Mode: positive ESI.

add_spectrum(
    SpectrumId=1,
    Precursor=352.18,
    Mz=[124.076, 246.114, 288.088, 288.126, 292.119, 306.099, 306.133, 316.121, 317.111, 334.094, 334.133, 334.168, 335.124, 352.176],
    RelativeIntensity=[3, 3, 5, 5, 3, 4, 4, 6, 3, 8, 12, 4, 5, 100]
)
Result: By mass alone: 124.076 C7H10NO+. Observed at 2.7 min.

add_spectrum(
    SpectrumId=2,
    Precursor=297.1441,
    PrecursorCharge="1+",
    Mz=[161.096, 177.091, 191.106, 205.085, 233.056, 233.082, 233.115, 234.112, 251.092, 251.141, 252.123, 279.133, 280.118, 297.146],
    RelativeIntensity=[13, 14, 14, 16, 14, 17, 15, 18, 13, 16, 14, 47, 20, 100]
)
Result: Not annotated. Observed at 3.2 min.

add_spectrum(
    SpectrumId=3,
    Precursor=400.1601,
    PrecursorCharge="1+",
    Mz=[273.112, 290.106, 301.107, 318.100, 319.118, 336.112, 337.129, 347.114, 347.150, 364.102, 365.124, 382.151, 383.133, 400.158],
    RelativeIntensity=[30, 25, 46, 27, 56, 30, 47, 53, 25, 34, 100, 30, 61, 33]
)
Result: No confident match or formula. Observed at 3.4 min.

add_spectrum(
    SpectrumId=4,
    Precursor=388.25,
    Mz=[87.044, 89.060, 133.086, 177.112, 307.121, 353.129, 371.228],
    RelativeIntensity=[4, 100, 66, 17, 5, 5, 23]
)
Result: By mass alone: 133.086 C6H13O3+, 89.060 C4H9O2+. Observed at 3.5 min.

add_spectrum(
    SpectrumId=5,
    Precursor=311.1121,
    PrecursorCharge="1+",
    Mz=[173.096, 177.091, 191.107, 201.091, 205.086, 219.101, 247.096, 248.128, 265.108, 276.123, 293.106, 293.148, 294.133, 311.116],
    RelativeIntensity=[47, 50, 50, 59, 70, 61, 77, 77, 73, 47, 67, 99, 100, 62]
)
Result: Probably not a sample metabolite as such: calcium adduct ion, CaC9H23N2O7+. Estimated probability 0.56. Observed at 3.6 min.

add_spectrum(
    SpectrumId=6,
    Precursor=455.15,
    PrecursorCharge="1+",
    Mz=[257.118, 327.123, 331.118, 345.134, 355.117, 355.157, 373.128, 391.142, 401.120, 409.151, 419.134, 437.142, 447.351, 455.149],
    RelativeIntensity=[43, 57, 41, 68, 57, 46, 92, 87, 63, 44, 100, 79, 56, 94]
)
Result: Reads as metal adduct ion. Estimated probability 0.56. Observed at 3.8 min.

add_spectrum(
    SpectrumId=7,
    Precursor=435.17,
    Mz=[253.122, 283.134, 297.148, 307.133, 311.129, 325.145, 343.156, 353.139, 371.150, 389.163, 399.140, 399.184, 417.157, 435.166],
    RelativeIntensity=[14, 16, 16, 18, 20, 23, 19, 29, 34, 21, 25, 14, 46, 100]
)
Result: Reads as metal adduct ion. Estimated probability 0.54. Observed at 4.5 min.

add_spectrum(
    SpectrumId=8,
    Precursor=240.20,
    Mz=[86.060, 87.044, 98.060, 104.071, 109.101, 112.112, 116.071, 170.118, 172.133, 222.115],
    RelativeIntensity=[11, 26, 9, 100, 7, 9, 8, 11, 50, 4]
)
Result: No confident match or formula. Observed at 4.9 min.

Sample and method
Source given for the study: environmental samples
Mass spectrometer: Q Exactive
Study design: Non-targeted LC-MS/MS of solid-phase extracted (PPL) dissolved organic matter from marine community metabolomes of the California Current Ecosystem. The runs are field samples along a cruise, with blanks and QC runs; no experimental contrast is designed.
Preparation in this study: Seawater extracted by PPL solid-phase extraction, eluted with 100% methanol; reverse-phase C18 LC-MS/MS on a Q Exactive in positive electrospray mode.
Sample metadata: material: seawater dissolved organic matter; latitude and longitude as deposited: 34.85 N, 121.51 W; method: C18 reverse phase, positive ESI, Q Exactive; extract: PPL solid-phase extraction, methanol elution
Study: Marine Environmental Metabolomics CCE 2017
